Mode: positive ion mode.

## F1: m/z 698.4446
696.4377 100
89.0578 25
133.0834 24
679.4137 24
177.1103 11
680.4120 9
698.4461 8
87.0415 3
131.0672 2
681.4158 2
[M+NH4]+ of C30H62O16; best candidate, uncertain: HO-PEG15-OH, OCCOCCOCCOCCOCCOCCOCCOCCOCCOCCOCCOCCOCCOCCOCCO. The selected precursor is its M+2 isotope peak. Retention time: 3.2 min.

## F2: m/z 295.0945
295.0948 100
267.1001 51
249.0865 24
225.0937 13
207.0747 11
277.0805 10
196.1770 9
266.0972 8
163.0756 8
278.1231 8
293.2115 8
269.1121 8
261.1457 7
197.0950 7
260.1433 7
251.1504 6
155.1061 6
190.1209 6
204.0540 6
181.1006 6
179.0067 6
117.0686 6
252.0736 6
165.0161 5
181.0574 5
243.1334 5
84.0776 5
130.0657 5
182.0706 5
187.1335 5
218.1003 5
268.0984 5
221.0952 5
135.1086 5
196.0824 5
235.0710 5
Tentative composition C18H15O4+. This scan alone may not settle the call. Retention time: 3.3 min.

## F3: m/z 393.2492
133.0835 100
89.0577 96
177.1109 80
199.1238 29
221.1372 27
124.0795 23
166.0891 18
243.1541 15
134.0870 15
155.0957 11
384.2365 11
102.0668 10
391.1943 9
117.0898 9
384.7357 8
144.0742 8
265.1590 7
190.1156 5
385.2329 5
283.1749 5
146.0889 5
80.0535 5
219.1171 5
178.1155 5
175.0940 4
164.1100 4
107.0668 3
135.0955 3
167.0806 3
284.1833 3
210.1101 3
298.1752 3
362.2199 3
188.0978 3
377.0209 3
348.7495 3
Ranked ion formulas (unconfirmed): C20H33N4O4+ (score 0.09, explains 58%). Retention time: 3.3 min.

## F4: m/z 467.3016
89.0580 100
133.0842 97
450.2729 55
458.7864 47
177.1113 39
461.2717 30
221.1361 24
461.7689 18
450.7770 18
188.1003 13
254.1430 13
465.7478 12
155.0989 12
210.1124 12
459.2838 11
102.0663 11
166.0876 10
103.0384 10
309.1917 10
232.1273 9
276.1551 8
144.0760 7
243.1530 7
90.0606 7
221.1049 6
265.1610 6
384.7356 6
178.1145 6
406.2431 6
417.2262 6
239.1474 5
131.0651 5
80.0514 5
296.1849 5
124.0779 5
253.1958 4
Tentative composition C26H43O7+. This scan alone may not settle the call. Much of the strong signal is not assigned to this ion. Retention time: 3.4 min.

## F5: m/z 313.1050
295.0952 100 C18H15O4+ (loss of H2O)
267.1007 21 C17H15O3+ (loss of CH2O2)
296.0966 21
249.0890 17 C17H13O2+ (loss of CH2O2 + H2O)
221.0932 7
225.0881 6
182.0753 5
179.0816 4
293.1726 4
126.0906 4
296.1512 4
207.0746 4
295.2257 4
239.1061 3
149.0567 3
186.0967 3
107.0485 3
201.0551 3
205.0441 3
313.1045 3 C18H17O5+ precursor
235.0777 2
293.2094 2
311.1860 2
165.0661 2
121.1002 2
101.0190 2
210.0815 2
277.0807 2
272.9735 2
Tentative composition C18H17O5+. This scan alone may not settle the call. Retention time: 3.3 min.

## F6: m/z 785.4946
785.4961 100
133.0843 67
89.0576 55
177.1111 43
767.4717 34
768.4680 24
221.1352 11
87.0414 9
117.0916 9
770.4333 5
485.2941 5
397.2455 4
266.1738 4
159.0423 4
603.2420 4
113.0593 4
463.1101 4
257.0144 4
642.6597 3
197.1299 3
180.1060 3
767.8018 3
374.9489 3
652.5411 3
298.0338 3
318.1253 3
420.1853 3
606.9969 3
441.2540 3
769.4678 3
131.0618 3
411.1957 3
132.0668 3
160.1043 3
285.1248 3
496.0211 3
Tentative composition C34H74NO18+. The selected precursor is its M+1 isotope peak. Retention time: 3.3 min.

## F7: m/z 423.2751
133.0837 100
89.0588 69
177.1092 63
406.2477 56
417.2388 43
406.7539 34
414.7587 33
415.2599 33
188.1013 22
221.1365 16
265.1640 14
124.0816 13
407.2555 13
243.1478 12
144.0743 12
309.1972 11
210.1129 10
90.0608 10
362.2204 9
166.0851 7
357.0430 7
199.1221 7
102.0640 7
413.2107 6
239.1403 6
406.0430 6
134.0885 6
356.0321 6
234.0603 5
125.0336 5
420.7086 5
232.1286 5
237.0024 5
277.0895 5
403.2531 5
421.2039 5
Losses from the precursor: NH3 to 406.2477. By mass alone: 125.0336 C5H5N2O2+, 89.0588 C4H9O2+. Possible markers: 89.0588 (polyethylene glycol unit). Retention time: 3.3 min.

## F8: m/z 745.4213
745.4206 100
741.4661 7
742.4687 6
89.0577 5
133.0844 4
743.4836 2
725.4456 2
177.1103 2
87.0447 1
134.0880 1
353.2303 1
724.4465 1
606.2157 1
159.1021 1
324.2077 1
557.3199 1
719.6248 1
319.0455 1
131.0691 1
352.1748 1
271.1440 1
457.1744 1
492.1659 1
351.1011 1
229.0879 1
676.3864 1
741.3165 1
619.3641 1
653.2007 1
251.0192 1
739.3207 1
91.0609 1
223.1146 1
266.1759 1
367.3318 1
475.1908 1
Tentative composition C32H66NaO17+. This scan alone may not settle the call. Retention time: 3.2 min.

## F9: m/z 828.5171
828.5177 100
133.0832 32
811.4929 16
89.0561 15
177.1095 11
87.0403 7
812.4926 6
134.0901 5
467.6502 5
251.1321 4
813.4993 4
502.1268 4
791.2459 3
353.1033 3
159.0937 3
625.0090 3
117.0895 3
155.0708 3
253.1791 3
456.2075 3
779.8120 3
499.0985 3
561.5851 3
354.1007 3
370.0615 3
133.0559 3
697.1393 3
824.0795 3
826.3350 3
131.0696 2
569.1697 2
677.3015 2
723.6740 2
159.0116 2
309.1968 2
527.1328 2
Tentative composition C36H78NO19+. This scan alone may not settle the call. Retention time: 3.3 min.

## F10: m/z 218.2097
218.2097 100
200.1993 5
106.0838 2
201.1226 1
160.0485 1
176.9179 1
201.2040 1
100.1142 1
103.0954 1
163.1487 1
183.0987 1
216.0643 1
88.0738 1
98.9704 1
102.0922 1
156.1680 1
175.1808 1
Losses from the precursor: H2O to 200.1993. Retention time: 3.4 min.

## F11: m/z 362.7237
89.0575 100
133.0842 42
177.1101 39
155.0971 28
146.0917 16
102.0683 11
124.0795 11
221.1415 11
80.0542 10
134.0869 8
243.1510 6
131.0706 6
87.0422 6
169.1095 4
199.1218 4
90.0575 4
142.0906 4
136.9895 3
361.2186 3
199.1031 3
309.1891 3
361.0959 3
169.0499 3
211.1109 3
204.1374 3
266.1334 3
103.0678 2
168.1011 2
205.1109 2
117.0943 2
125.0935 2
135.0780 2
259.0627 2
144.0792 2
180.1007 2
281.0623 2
By mass alone: 146.0917 C5H12N3O2+, 131.0706 C6H11O3+. Retention time: 3.2 min.

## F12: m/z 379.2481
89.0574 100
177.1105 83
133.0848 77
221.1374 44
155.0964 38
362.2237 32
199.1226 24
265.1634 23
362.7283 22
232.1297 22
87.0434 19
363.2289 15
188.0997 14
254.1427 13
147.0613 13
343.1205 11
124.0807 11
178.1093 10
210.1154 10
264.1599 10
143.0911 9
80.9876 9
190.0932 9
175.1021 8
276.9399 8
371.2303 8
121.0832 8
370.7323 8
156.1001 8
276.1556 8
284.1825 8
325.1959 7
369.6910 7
Tentative composition C22H35O5+. This scan alone may not settle the call. Much of the strong signal is not assigned to this ion. Retention time: 3.3 min.

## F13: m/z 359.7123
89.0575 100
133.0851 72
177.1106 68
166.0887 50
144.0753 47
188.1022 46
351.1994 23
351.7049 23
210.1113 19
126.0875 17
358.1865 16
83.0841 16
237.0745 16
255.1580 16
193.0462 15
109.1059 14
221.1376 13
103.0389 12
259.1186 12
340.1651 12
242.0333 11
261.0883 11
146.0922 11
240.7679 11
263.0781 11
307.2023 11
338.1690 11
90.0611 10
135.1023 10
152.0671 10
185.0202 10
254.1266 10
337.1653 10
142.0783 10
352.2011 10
By mass alone: 135.1023 C6H15O3+, 103.0389 C4H7O3+. Retention time: 3.2 min.

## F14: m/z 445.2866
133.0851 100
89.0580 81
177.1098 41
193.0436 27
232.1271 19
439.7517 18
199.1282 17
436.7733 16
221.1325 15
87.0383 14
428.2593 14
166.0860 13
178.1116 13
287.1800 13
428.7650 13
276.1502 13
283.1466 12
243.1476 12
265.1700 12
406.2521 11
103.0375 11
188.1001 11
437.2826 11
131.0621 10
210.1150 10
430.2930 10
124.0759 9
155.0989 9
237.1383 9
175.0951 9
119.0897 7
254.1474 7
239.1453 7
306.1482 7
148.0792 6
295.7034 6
Losses from the precursor: NH3 to 428.2593. By mass alone: 124.0759 C7H10NO+. Retention time: 3.4 min.

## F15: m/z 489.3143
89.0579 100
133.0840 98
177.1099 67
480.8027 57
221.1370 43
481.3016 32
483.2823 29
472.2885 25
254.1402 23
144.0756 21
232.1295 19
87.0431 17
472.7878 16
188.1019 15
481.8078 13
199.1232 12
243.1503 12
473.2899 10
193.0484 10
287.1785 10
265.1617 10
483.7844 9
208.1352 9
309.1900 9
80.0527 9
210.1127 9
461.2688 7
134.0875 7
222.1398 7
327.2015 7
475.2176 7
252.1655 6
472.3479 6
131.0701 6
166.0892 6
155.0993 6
Losses from the precursor: NH3 to 472.2885. By mass alone: 144.0756 C5H10N3O2+, 87.0431 C4H7O2+. Retention time: 3.5 min.

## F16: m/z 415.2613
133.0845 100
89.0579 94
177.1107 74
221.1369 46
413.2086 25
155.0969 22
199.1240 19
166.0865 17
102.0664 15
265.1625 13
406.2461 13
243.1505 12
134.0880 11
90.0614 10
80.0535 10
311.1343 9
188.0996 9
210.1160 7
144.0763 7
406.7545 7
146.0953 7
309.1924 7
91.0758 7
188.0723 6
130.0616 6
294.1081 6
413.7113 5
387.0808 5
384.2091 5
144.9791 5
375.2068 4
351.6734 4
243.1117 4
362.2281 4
By mass alone: 146.0953 C10H12N+, 91.0758 C4H11O2+. Retention time: 3.3 min.

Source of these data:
Species: Homo sapiens
Instrument: maXis impact HD
Run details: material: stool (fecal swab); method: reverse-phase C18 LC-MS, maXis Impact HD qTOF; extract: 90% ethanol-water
Title: American Gut Phase 1 - Metabolomics
